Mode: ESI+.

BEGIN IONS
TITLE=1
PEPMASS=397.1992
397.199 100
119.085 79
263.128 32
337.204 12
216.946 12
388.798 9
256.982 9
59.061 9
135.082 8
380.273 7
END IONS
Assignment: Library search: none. No confident formula. Small ions: 119.085 C9H11+, 59.061 C2H7N2+. Observed at 1.0 min.

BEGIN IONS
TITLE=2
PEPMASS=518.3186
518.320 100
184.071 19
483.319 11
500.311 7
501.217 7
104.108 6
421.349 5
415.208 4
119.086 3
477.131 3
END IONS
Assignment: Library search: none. Tentative formulas, best first: C24H50NNaO7P+ (54% of fragment height). If right, neutral C24H50NO7P, [M+Na]+. Under C24H50NNaO7P+: main product ions: 500.311 C24H48NNaO6P+, 119.086 C9H11+, 104.108 C5H14NO+. Losses from the precursor: H2O to 500.311. Observed at 1.3 min.

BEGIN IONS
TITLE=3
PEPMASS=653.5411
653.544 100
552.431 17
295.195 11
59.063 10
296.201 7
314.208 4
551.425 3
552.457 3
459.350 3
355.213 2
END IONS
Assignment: The ion is C38H73N2O6+. Another ion of the same compound would help confirm this. Observed at 2.3 min.

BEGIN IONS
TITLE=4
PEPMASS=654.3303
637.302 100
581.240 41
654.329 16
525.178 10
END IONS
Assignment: Best ion formula, uncertain: C33H54NO8P2+. Observed at 2.8 min.
Structure candidates for C33H50O8P2 [M+NH4]+, most likely first: CC(C)(C)c1ccc(OP2(=O)OCC3(CO2)COP(=O)(Oc2ccc(C(C)(C)C)cc2C(C)(C)C)OC3)c(C(C)(C)C)c1: 0.38; other: 0.62
Peak formulas, by exact mass: 525.178 C25H35O8P2+ (C8H19N lost); 581.240 C29H43O8P2+ (C4H11N lost); 637.302 C33H51O8P2+ (NH3 lost); 654.329 precursor

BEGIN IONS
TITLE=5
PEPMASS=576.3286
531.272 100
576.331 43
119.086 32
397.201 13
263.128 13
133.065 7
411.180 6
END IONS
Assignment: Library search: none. Tentative formulas, best first: C35H46NO6+ (96% of fragment height); C28H51NO9P+ (100% of fragment height). Small ions: 119.086 C9H11+. Observed at 2.9 min.

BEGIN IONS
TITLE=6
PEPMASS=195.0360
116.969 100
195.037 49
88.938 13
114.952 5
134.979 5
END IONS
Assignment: Reads as inorganic or metal-containing ion. Observed at 3.2 min.

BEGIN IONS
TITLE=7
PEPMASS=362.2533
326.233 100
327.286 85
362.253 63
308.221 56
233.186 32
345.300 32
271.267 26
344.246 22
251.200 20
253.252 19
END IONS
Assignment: The ion is C18H36NO6+. This scan alone may not settle the call. Observed at 3.5 min.

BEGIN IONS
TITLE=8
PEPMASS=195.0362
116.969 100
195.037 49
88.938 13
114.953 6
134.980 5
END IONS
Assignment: Reads as inorganic or metal-containing ion. Observed at 3.7 min.

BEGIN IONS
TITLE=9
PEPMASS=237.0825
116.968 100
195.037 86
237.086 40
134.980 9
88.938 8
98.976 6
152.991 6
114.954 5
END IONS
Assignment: Likely calcium adduct ion: CaC8H21O3S+. Observed at 3.7 min.

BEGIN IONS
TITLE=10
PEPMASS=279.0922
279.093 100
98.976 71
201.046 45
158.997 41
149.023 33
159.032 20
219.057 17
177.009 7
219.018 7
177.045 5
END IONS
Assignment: The ion is C18H16OP+. Much of the strong signal is not assigned to this ion. Observed at 3.8 min.

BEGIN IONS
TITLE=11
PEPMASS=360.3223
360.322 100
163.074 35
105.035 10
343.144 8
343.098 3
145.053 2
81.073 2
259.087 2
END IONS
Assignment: The ion is C22H43NNaO+. Another ion of the same compound would help confirm this. Observed at 4.2 min.

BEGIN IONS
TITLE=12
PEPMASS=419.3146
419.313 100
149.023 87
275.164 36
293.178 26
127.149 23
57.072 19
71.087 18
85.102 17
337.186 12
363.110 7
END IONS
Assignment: C26H43O4+; most likely C26H42O4 as [M+H]+. No structure assigned. This scan alone may not settle the call. Observed at 4.8 min.
Peak formulas, by exact mass: 85.102 C6H13+; 149.023 C8H5O3+; 275.164 C17H23O3+ (C9H20O lost); 419.313 precursor

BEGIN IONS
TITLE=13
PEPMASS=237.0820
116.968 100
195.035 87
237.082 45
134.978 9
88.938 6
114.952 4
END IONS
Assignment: Likely calcium adduct ion: CaC8H21O3S+. Observed at 5.4 min.

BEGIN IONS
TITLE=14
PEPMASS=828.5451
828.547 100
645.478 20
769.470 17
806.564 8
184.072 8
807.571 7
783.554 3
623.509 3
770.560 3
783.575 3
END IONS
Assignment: C46H80NNaO8P+; most likely C46H80NO8P as [M+Na]+. No structure assigned. Observed at 6.3 min.

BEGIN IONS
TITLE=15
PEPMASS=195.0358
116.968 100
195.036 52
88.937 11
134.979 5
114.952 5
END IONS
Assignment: Reads as inorganic or metal-containing ion. Observed at 7.1 min.

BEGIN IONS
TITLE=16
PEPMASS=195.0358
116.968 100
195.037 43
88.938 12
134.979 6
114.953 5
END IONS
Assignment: Reads as inorganic or metal-containing ion. Observed at 7.6 min.

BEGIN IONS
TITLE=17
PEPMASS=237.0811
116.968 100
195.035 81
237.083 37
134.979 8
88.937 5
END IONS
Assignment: Likely calcium adduct ion: CaC8H21O3S+. Observed at 7.7 min.

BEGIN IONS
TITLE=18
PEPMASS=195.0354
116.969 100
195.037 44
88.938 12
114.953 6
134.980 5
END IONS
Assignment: Reads as inorganic or metal-containing ion. Observed at 7.8 min.

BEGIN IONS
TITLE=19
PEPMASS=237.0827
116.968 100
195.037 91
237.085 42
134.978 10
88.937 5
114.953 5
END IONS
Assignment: Likely calcium adduct ion: CaC8H21O3S+. Observed at 8.0 min.

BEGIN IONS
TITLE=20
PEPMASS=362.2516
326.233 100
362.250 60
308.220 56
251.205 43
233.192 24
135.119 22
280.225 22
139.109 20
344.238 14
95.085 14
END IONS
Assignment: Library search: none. No confident formula. Losses from the precursor: 2 H2O to 326.233. Observed at 8.0 min.

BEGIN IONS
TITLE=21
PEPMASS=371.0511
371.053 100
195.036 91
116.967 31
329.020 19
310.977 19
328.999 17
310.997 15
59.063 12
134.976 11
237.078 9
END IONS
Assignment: Reads as metal adduct ion. This scan alone may not settle the call. Observed at 8.1 min.

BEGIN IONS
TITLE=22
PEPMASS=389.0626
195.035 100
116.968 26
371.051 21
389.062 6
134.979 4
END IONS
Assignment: The ion at 195.035 would be the monomer if this is a proton-bound dimer. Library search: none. No confident formula. Observed at 8.1 min.

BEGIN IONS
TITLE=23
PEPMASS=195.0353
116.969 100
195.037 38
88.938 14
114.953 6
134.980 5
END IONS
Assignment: Reads as inorganic or metal-containing ion. Observed at 8.7 min.

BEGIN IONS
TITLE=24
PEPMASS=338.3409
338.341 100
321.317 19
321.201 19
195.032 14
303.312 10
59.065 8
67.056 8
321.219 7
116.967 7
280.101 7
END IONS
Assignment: Best ion formula, uncertain: C22H44NO+. Observed at 8.7 min.

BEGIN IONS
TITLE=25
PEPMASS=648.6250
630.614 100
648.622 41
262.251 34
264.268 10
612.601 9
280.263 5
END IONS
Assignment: The ion is C42H82NO3+. This scan alone may not settle the call. Observed at 8.7 min.

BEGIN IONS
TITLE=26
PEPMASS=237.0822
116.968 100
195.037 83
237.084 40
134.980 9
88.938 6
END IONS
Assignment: Likely calcium adduct ion: CaC8H21O3S+. Observed at 8.9 min.

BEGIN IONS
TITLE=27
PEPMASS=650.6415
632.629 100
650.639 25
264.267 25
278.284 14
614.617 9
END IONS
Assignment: Best ion formula, uncertain: C42H84NO3+. The call may need more than this one scan. Observed at 8.9 min.

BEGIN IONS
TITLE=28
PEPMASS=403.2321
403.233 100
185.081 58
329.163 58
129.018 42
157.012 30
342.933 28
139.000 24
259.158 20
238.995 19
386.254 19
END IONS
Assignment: Tentatively COc1ccc(N2CCN(c3c(C)c(C)c4c(c3C)CC(C)(C)O4)CC2)cc1 or a related isomer (C24H32N2O2, [M+Na]+). Observed at 11.2 min.
Structure candidates for C24H32N2O2 [M+Na]+, most likely first: COc1ccc(N2CCN(c3c(C)c(C)c4c(c3C)CC(C)(C)O4)CC2)cc1: 0.24; other: 0.76
Peak formulas, by exact mass: 129.018 C6H4NNaO+•; 185.081 C10H12NNaO+•; 259.158 C16H21NO2+•; 329.163 C20H22N2NaO+ (C4H10O lost); 403.233 precursor

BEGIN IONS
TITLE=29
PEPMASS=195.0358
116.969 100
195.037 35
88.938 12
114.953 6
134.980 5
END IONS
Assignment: Reads as inorganic or metal-containing ion. Observed at 11.3 min.

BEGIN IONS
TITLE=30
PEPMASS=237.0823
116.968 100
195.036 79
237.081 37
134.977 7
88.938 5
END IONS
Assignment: Likely calcium adduct ion: CaC8H21O3S+. Observed at 11.3 min.

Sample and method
Organism or sample type: Homo sapiens
Sample: clinical group: no significant arthralgia, stayed on therapy; material: serum; treatment: aromatase inhibitor therapy; time: 3 months; method: positive mode
Project: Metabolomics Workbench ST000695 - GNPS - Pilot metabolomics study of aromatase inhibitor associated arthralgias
